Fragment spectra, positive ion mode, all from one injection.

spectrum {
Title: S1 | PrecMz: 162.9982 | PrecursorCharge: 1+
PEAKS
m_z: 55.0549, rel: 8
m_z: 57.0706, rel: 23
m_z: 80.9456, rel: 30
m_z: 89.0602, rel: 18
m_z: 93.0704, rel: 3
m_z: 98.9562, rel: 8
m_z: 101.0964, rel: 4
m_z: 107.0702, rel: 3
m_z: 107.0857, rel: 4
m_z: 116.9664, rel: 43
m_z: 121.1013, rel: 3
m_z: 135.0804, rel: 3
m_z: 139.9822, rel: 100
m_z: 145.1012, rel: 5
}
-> Reads as inorganic or metal-containing ion. tR 4.4 min.

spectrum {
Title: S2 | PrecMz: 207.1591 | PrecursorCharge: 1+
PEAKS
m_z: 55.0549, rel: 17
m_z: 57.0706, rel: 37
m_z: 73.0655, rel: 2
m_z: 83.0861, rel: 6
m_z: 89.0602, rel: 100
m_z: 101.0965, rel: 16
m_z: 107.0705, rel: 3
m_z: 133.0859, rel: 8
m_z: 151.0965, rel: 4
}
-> Tentatively Triethylene glycol monobutyl ether, CCCCOCCOCCOCCO (C10H22O4, [M+H]+). Likely class: Organooxygen compounds. tR 4.4 min.
Structure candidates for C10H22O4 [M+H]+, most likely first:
  Triethylene glycol monobutyl ether, CCCCOCCOCCOCCO: 61%
  not listed: 39%
Peaks:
  55.0549 C4H7+
  57.0706 C4H9+
  83.0861 C6H11+
  89.0602 C4H9O2+
  101.0965 C6H13O+
  133.0859 C6H13O3+ (loss of C4H10O)
  151.0965 C6H15O4+ (loss of C4H8)

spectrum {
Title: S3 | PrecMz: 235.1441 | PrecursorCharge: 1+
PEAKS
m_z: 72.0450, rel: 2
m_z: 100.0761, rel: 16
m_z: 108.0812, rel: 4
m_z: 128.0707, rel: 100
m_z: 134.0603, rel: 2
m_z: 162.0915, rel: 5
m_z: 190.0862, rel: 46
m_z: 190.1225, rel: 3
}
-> C13H19N2O2+; most likely C13H18N2O2 as [M+H]+. No structure assigned. tR 4.5 min.
Structure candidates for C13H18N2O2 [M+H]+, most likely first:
  Cc1ccc(NC(=O)CCC(=O)N(C)C)cc1 (in silico): 12%
  not listed: 88%
Peaks:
  100.0761 C5H10NO+
  128.0707 C6H10NO2+
  162.0915 C10H12NO+ (loss of C3H7NO)
  190.0862 C11H12NO2+ (loss of C2H7N)

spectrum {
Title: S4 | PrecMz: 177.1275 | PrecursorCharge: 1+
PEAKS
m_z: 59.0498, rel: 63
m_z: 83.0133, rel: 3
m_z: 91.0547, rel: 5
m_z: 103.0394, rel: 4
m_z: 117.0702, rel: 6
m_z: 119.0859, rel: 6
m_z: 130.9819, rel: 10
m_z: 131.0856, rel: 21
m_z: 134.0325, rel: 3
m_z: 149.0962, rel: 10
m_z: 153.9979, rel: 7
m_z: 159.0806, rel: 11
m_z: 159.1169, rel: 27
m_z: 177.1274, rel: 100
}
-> C12H17O+; most likely C12H16O as [M+H]+. No structure assigned. tR 4.5 min.
Peaks:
  59.0498 C3H7O+
  91.0547 C7H7+ (loss of C5H10O)
  117.0702 C9H9+ (loss of C3H8O)
  119.0859 C9H11+ (loss of C3H6O)
  131.0856 C10H11+ (loss of C2H6O)
  149.0962 C10H13O+ (loss of C2H4)
  159.1169 C12H15+ (loss of H2O)
  177.1274 C12H17O+ precursor

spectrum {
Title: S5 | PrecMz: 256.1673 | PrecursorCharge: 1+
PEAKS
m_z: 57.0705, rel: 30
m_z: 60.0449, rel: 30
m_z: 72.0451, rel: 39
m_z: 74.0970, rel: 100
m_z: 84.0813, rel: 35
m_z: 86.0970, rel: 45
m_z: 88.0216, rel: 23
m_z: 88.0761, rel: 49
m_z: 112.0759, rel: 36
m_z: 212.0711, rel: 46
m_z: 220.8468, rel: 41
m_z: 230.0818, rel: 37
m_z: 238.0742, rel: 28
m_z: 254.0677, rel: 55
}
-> Low-mass fragments fit 112.0759 C6H10NO+, 88.0761 C4H10NO+, 86.0970 C5H12N+, 84.0813 C5H10N+, 74.0970 C4H12N+, 72.0451 C3H6NO+, 60.0449 C2H6NO+. No formula scored well. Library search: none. tR 4.6 min.

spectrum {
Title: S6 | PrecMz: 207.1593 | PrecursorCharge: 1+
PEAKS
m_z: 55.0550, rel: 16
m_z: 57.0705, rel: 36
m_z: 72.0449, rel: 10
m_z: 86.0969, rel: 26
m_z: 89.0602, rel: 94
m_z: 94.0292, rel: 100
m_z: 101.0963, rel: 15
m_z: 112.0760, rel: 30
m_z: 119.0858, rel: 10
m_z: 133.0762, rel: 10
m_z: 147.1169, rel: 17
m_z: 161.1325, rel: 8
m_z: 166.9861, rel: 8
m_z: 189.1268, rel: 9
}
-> Low-mass fragments fit 133.0762 C8H9N2+, 101.0963 C6H13O+, 89.0602 C4H9O2+, 86.0969 C5H12N+. No formula scored well. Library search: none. tR 4.6 min.

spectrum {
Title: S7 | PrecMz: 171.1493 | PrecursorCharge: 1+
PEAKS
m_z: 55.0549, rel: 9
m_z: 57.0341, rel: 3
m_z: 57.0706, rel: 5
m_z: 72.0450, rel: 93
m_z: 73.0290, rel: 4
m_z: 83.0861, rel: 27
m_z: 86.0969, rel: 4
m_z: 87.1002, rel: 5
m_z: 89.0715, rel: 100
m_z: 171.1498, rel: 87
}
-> C9H19N2O+; most likely C9H18N2O as [M+H]+. No structure assigned. tR 4.8 min.
Structure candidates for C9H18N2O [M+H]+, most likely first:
  3-Cyclohexyl-1,1-dimethylurea, CN(C)C(=O)NC1CCCCC1: 14%
  not listed: 86%
Peaks:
  55.0549 C4H7+
  57.0706 C4H9+
  72.0450 C3H6NO+ (loss of C6H13N)
  83.0861 C6H11+ (loss of C3H8N2O)
  89.0715 C3H9N2O+ (loss of C6H10)
  171.1498 C9H19N2O+ precursor

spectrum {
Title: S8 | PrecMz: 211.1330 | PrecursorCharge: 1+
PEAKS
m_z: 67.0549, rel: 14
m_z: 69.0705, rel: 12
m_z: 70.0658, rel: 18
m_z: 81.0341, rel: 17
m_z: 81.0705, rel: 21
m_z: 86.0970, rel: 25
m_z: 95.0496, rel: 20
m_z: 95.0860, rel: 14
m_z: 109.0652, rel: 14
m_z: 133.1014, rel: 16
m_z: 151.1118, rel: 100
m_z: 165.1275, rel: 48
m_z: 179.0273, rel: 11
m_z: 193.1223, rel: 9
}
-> Mass differences fit CH2O2 to 165.1275, C2H4O2 to 151.1118. Low-mass fragments fit 165.1275 C11H17O+, 151.1118 C10H15O+, 133.1014 C10H13+, 109.0652 C7H9O+, 95.0860 C7H11+, 95.0496 C6H7O+, 86.0970 C5H12N+, 81.0705 C6H9+, 81.0341 C5H5O+, 69.0705 C5H9+. No formula scored well. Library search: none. tR 4.8 min.

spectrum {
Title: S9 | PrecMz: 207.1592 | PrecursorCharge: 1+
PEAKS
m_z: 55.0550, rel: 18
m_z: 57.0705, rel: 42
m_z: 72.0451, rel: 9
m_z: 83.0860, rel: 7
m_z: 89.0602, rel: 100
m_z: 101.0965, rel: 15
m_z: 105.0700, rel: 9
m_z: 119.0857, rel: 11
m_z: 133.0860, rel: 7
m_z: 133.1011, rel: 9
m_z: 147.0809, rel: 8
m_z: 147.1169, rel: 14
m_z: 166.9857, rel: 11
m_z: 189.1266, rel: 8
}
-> Composition C10H23O4+; not identified further. This scan alone may not settle the call. tR 4.8 min.
Structure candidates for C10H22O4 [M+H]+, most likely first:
  Triethylene glycol monobutyl ether, CCCCOCCOCCOCCO: 21%
  not listed: 79%
Peaks:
  55.0550 C4H7+
  57.0705 C4H9+
  83.0860 C6H11+
  89.0602 C4H9O2+
  101.0965 C6H13O+
  105.0700 C8H9+
  119.0857 C9H11+ (loss of CH12O4)
  133.0860 C6H13O3+ (loss of C4H10O)

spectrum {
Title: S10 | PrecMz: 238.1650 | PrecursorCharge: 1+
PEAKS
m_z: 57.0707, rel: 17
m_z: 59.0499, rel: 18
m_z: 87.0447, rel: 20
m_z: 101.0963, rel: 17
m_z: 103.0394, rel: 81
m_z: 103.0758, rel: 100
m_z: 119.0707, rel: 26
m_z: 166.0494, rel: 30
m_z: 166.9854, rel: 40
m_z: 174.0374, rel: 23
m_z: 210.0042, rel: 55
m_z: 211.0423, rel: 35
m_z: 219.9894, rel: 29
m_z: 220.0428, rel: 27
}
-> Best ion formula, uncertain: C10H24NO5+. tR 4.8 min.
Peaks:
  57.0707 C4H9+
  59.0499 C3H7O+
  87.0447 C4H7O2+
  101.0963 C6H13O+
  103.0394 C4H7O3+
  103.0758 C5H11O2+
  119.0707 C5H11O3+

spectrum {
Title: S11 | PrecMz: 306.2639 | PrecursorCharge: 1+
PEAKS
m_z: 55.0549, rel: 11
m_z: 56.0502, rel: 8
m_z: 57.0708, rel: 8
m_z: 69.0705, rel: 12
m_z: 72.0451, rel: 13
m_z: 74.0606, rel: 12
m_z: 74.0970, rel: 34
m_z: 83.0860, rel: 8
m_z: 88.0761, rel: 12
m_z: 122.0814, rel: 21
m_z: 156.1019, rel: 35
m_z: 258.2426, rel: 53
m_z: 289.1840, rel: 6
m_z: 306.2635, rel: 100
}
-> C16H36NO4+; most likely C16H35NO4 as [M+H]+. No structure assigned. tR 4.8 min.
Structure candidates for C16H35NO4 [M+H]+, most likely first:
  [O-][N+](CCO)(CCO)CCCCCCCCCCCCO (in silico): 10%
  2-hydroxy-N,N-bis(2-hydroxyethyl)dodecan-1-amine oxide, CCCCCCCCCCC(O)C[N+]([O-])(CCO)CCO: 9%
  not listed: 81%
Peaks:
  55.0549 C4H7+
  56.0502 C3H6N+
  57.0708 C4H9+
  69.0705 C5H9+
  72.0451 C3H6NO+
  74.0606 C3H8NO+
  74.0970 C4H12N+
  83.0860 C6H11+
  88.0761 C4H10NO+
  122.0814 C4H12NO3+
  156.1019 C8H14NO2+
  258.2426 C15H32NO2+ (loss of CH4O2)
  306.2635 C16H36NO4+ precursor

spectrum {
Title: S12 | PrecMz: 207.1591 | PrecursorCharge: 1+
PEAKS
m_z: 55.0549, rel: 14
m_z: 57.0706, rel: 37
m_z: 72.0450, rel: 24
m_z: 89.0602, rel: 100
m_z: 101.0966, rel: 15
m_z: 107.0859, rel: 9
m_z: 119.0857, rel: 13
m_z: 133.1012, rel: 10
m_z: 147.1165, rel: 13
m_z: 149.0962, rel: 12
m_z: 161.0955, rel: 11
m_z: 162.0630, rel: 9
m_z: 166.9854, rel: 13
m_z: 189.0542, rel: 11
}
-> [M+H]+ of C10H22O4; probably Triethylene glycol monobutyl ether, CCCCOCCOCCOCCO or a near isomer. tR 5.0 min.
Structure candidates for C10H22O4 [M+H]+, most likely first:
  Triethylene glycol monobutyl ether, CCCCOCCOCCOCCO: 35%
  not listed: 65%
Peaks:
  55.0549 C4H7+
  57.0706 C4H9+
  89.0602 C4H9O2+
  101.0966 C6H13O+
  107.0859 C8H11+
  119.0857 C9H11+ (loss of CH12O4)

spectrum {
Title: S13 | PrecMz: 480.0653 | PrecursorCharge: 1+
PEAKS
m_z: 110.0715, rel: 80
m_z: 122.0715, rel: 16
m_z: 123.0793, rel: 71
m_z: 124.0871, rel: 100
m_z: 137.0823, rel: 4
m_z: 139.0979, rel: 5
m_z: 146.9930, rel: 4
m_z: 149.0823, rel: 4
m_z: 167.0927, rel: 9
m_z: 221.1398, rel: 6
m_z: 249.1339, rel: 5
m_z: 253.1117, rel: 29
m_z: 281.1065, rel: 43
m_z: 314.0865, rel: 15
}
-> Low-mass fragments fit 167.0927 C7H11N4O+, 139.0979 C6H11N4+, 124.0871 C6H10N3+, 122.0715 C6H8N3+, 110.0715 C5H8N3+. No formula scored well. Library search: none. tR 5.0 min.

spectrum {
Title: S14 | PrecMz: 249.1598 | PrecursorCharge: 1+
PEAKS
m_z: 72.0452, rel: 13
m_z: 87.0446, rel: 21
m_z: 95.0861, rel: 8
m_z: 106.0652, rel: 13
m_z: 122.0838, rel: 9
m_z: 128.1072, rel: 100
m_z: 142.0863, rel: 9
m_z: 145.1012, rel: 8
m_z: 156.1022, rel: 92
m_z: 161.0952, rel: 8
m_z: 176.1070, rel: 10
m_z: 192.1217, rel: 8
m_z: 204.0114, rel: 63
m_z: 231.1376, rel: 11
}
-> Best ion formula, uncertain: C14H21N2O2+. tR 5.0 min.
Structure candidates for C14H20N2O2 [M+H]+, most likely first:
  N',N'-dimethyl-N-phenylhexanediamide, CN(C)C(=O)CCCCC(=O)Nc1ccccc1: 10%
  6-acetamido-N-phenylhexanamide, CC(=O)NCCCCCC(=O)Nc1ccccc1: 5%
  N'-phenyloctanediamide, NC(=O)CCCCCCC(=O)Nc1ccccc1: 3%
  not listed: 82%
Peaks:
  72.0452 C3H6NO+
  87.0446 C4H7O2+
  95.0861 C7H11+
  106.0652 C7H8N+
  128.1072 C7H14NO+
  142.0863 C7H12NO2+
  145.1012 C11H13+
  156.1022 C8H14NO2+ (loss of C6H7N)
  176.1070 C11H14NO+ (loss of C3H7NO)

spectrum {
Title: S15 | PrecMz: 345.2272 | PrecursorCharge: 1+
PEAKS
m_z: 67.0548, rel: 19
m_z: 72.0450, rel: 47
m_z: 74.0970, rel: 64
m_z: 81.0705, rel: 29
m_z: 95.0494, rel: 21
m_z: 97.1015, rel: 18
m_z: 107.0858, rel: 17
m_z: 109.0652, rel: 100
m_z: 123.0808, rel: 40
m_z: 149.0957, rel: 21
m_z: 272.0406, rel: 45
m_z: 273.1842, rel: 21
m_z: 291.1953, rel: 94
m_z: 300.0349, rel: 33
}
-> Tentatively delta14-9-PhytoF, CCC(O)C=CC(O)C1CC(O)C(CCCCCCCC(=O)O)O1 or a related isomer (C18H32O6, [M+H]+). tR 5.1 min.
Structure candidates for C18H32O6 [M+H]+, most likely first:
  delta14-9-PhytoF, CCC(O)C=CC(O)C1CC(O)C(CCCCCCCC(=O)O)O1: 6%
  delta14-10-PhytoF, CCC(O)C=CC1OC(C(O)CCCCCCCC(=O)O)CC1O: 5%
  FA 18:2+4O, CCC(O)C1CC(O)C(C=CC(O)CCCCCCCC(=O)O)O1: 4%
  delta10-13-PhytoF, CCC1OC(C(O)C=CC(O)CCCCCCCC(=O)O)CC1O: 3%
  not listed: 82%
Peaks:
  67.0548 C5H7+
  81.0705 C6H9+
  95.0494 C6H7O+
  97.1015 C7H13+
  107.0858 C8H11+
  109.0652 C7H9O+
  123.0808 C8H11O+
  149.0957 C10H13O+
  291.1953 C18H27O3+ (loss of 3 H2O)

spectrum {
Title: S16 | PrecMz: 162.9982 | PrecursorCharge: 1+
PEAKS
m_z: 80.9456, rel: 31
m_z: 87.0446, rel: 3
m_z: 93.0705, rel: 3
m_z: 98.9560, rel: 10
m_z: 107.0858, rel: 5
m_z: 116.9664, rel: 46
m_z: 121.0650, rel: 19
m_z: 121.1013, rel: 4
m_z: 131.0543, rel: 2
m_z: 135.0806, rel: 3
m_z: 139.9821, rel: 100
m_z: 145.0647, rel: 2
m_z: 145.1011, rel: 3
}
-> Reads as inorganic or metal-containing ion. tR 5.2 min.

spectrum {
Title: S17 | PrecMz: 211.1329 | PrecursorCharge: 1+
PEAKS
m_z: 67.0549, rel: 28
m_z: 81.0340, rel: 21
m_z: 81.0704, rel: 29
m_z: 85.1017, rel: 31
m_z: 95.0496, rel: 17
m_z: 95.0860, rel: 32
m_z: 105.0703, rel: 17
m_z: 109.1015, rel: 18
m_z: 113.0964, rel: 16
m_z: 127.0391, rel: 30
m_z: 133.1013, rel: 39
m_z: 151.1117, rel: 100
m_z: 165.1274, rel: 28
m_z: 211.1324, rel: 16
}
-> Mass differences fit CH2O2 to 165.1274, C2H4O2 to 151.1117. Low-mass fragments fit 165.1274 C11H17O+, 151.1117 C10H15O+, 133.1013 C10H13+, 127.0391 C6H7O3+, 113.0964 C7H13O+, 109.1015 C8H13+, 105.0703 C8H9+, 95.0860 C7H11+, 95.0496 C6H7O+, 85.1017 C6H13+, 81.0704 C6H9+, 81.0340 C5H5O+, 67.0549 C5H7+. No formula scored well. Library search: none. tR 5.2 min.

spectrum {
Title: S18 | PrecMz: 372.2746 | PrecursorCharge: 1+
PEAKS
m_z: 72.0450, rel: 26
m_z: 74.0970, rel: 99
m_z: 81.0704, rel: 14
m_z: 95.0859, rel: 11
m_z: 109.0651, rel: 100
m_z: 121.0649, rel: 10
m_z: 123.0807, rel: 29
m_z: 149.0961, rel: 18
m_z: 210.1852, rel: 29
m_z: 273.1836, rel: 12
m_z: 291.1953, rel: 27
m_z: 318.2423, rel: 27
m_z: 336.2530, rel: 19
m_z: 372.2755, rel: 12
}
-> C20H38NO5+; most likely C20H37NO5 as [M+H]+. No structure assigned. tR 5.2 min.
Peaks:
  72.0450 C3H6NO+
  74.0970 C4H12N+
  81.0704 C6H9+
  95.0859 C7H11+
  109.0651 C7H9O+
  121.0649 C8H9O+
  123.0807 C8H11O+
  149.0961 C10H13O+
  210.1852 C13H24NO+
  291.1953 C18H27O3+ (loss of C2H11NO2)
  372.2755 C20H38NO5+ precursor

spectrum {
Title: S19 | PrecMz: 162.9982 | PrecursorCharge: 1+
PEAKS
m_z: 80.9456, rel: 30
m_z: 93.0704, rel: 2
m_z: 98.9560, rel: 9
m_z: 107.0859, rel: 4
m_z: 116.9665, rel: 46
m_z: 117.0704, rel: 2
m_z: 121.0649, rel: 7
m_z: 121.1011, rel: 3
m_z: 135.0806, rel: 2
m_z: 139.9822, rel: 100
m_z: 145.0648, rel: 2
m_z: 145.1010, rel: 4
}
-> Reads as inorganic or metal-containing ion. tR 5.3 min.

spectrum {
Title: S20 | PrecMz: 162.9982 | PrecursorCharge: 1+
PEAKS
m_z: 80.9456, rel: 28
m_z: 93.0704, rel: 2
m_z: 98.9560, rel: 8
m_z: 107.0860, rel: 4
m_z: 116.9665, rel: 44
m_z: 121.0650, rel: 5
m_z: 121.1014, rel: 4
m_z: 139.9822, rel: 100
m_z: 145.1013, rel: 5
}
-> Reads as inorganic or metal-containing ion. tR 5.4 min.

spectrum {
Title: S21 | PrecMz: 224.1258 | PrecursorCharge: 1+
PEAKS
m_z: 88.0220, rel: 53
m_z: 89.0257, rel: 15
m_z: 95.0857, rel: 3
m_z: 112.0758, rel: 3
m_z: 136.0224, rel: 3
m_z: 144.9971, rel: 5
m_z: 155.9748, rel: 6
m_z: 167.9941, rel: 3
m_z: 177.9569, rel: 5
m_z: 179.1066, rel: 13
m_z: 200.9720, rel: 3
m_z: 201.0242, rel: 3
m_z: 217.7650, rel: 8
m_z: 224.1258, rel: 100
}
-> Low-mass fragments fit 112.0758 C6H10NO+, 95.0857 C7H11+. No formula scored well. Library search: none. tR 5.4 min.

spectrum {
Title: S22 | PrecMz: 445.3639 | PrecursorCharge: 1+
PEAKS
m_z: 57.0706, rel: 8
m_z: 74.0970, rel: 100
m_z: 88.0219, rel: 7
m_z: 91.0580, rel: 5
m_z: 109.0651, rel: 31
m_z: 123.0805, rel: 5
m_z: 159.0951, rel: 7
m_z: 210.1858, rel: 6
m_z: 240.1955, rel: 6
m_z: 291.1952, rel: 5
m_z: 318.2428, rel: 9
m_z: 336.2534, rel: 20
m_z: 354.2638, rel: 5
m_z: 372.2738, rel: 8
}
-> Low-mass fragments fit 109.0651 C7H9O+, 74.0970 C4H12N+. Formula candidates: C24H49N2O5+ (score 0.40, explains 41%). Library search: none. tR 5.4 min.

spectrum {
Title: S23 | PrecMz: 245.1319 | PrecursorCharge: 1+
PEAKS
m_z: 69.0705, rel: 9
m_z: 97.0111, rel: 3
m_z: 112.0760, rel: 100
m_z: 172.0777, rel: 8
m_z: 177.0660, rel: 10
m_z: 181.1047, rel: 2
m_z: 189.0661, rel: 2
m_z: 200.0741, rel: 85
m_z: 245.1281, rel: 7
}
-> Mass differences fit C2H7N to 200.0741. Formula candidates: C11H21N2O2S+ (score 0.90, explains 78%). Assuming C11H21N2O2S+: fragments: 200.0741 C9H14NO2S+, 112.0760 C6H10NO+, 69.0705 C5H9+. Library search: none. tR 5.5 min.

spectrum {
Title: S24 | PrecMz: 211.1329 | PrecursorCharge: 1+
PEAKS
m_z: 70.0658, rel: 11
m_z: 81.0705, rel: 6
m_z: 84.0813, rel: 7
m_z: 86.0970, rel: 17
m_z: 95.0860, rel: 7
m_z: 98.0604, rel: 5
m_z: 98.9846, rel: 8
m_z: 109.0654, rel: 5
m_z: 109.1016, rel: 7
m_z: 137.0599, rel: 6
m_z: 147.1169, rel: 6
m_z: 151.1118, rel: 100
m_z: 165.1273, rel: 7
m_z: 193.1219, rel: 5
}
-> Mass differences fit C2H4O2 to 151.1118. Low-mass fragments fit 151.1118 C10H15O+, 147.1169 C11H15+, 109.1016 C8H13+, 109.0654 C7H9O+, 95.0860 C7H11+, 86.0970 C5H12N+, 81.0705 C6H9+. No formula scored well. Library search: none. tR 5.5 min.

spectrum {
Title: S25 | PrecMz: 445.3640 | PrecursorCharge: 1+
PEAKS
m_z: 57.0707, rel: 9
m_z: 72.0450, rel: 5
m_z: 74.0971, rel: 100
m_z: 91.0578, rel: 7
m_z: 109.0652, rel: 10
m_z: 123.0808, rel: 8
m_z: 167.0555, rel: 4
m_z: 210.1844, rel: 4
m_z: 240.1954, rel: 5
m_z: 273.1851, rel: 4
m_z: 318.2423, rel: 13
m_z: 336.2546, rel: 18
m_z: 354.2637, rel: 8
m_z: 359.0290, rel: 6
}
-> Low-mass fragments fit 123.0808 C8H11O+, 109.0652 C7H9O+, 74.0971 C4H12N+. Formula candidates: C24H49N2O5+ (score 0.26, explains 42%). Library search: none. tR 5.5 min.

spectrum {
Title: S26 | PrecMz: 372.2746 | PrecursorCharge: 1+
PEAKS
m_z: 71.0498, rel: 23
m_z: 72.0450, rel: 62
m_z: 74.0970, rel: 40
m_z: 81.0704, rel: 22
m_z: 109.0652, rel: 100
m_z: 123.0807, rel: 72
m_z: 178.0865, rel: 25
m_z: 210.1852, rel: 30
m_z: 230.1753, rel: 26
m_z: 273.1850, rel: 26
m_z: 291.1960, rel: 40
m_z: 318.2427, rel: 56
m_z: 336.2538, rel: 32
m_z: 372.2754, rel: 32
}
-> C20H38NO5+; most likely C20H37NO5 as [M+H]+. No structure assigned. tR 5.6 min.
Peaks:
  71.0498 C4H7O+
  72.0450 C3H6NO+
  74.0970 C4H12N+
  81.0704 C6H9+
  109.0652 C7H9O+
  123.0807 C8H11O+
  178.0865 C10H12NO2+
  210.1852 C13H24NO+
  230.1753 C12H24NO3+
  273.1850 C18H25O2+ (loss of C2H13NO3)
  291.1960 C18H27O3+ (loss of C2H11NO2)
  318.2427 C20H32NO2+ (loss of 3 H2O)
  336.2538 C20H34NO3+ (loss of 2 H2O)
  372.2754 C20H38NO5+ precursor

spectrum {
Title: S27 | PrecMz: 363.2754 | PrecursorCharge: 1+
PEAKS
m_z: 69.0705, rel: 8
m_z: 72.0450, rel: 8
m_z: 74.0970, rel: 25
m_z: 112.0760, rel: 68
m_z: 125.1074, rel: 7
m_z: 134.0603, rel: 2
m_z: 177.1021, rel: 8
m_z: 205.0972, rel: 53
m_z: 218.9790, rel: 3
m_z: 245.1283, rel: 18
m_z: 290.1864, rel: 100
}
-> Formula candidates: C20H35N4O2+ (score 0.75, explains 78%). If right, neutral C20H34N4O2, [M+H]+. Assuming C20H35N4O2+: peaks explained: 290.1864 C16H24N3O2+, 205.0972 C11H13N2O2+, 177.1021 C10H13N2O+, 125.1074 C7H13N2+, 112.0760 C6H10NO+, 74.0970 C4H12N+, 72.0450 C3H6NO+, 69.0705 C5H9+. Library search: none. tR 5.6 min.

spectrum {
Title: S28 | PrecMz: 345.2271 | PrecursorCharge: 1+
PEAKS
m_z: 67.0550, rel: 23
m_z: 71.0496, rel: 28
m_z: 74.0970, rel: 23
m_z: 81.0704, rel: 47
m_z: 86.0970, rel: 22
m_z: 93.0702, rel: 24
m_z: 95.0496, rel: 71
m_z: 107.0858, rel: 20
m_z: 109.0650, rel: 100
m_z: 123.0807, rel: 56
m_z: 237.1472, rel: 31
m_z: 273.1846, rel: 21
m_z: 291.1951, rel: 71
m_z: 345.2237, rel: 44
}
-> Mass differences fit 3 H2O to 291.1951. Low-mass fragments fit 123.0807 C8H11O+, 109.0650 C7H9O+, 107.0858 C8H11+, 95.0496 C6H7O+, 93.0702 C7H9+, 86.0970 C5H12N+, 81.0704 C6H9+, 74.0970 C4H12N+, 71.0496 C4H7O+. No formula scored well. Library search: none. tR 5.7 min.

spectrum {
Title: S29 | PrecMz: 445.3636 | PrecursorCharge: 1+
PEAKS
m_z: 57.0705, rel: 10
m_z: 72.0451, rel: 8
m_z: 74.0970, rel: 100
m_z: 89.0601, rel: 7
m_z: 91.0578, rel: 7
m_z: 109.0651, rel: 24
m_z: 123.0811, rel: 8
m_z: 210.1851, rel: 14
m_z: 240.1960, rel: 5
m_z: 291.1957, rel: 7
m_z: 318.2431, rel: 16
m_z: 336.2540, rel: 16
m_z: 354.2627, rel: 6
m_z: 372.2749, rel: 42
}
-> Formula candidates: C24H49N2O5+ (score 0.58, explains 46%). Assuming C24H49N2O5+: assigned ions: 372.2749 C20H38NO5+, 240.1960 C14H26NO2+, 210.1851 C13H24NO+, 123.0811 C8H11O+, 109.0651 C7H9O+, 74.0970 C4H12N+, 72.0451 C3H6NO+, 57.0705 C4H9+. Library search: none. tR 5.7 min.

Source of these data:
Acquired on: Q Exactive HF
Preparation in this study: Culture supernatant extracted by solid phase extraction (PPL); untargeted LC-MS/MS on Q Exactive HF.
Material: culture supernatant
Extract: solid phase extraction (PPL)
Data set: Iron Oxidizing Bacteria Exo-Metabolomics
